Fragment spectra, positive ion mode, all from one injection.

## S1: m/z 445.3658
83.085,48(C6H11+)  95.084,32  121.099,27  137.087,27  165.054,36  165.090,999(C10H13O2+)  166.092,49  197.081,67  205.196,57  263.126,31  263.233,33  329.229,29  383.338,30  387.239,28  425.366,32  427.363,38  443.299,411  445.370,67(C29H49O3+ (precursor))
Call: Likely formula C29H48O3 ([M+H]+, ion C29H49O3+). A better scan would help confirm this. Retention 6.7 min.
Chance of each structure for C29H48O3 [M+H]+: Cc1c(C)c2c(c(C)c1O)CCC(C)(CCCC(C)CCCC(C)CCCC(C)C=O)O2 (in silico) (0.07) | Cc1c(C)c2c(c(C)c1O)CC(=O)C(C)(CCCC(C)CCCC(C)CCCC(C)C)O2 (0.04) | Cc1c(C)c2c(c(C)c1O)CCC(C)(CCCC(C)CCCC(C)CCCC1(C)CO1)O2 (in silico) (0.03) | other (0.86)

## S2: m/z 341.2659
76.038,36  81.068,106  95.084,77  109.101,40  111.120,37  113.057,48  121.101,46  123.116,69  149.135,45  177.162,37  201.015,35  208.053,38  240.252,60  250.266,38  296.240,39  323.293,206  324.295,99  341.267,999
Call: The ion is C18H38NaO4+. Another ion of the same compound would help confirm this. Retention 6.8 min.

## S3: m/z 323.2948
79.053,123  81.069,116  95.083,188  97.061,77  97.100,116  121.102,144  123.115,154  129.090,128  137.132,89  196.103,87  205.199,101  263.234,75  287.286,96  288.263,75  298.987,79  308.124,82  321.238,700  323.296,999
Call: Best ion formula, uncertain: C21H39O2+. Retention 6.8 min.

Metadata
Species: Homo sapiens
Mass spectrometer: maXis
Study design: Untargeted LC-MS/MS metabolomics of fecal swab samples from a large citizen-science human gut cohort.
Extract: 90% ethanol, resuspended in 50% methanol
Material: feces
Title: AmericanGut3K dataset
Tags: Fecal
Repository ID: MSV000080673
